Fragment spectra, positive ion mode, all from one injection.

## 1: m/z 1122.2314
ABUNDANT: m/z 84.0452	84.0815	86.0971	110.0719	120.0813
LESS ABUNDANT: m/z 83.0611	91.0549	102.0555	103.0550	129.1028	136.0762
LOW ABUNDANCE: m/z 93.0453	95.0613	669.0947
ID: Small ions: 129.1028 C6H13N2O+, 120.0813 C8H10N+, 110.0719 C5H8N3+, 103.0550 C8H7+, 102.0555 C4H8NO2+, 95.0613 C5H7N2+, 93.0453 C5H5N2+, 91.0549 C7H7+, 86.0971 C5H12N+, 84.0815 C5H10N+, 84.0452 C4H6NO+, 83.0611 C4H7N2+. RT = 6.0 min

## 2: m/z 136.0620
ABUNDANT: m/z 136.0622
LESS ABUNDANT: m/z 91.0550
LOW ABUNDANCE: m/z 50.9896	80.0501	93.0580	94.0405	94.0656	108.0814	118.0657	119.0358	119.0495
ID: The ion is C5H6N5+. RT = 2.3 min

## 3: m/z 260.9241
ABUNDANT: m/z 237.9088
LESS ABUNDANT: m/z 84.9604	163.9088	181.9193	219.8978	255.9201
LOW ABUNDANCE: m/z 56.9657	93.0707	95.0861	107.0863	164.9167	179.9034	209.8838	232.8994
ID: Reads as inorganic or metal-containing ion. RT = 6.8 min

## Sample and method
Source: Mus musculus
Acquired on: Q Exactive Plus
Material: lung tissue
Extract: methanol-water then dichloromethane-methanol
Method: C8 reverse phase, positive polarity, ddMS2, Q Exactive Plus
Latitude and longitude as deposited: 35.19 N, 97.44 W
Health: influenza
Treatment: influenza A virus infection
Project: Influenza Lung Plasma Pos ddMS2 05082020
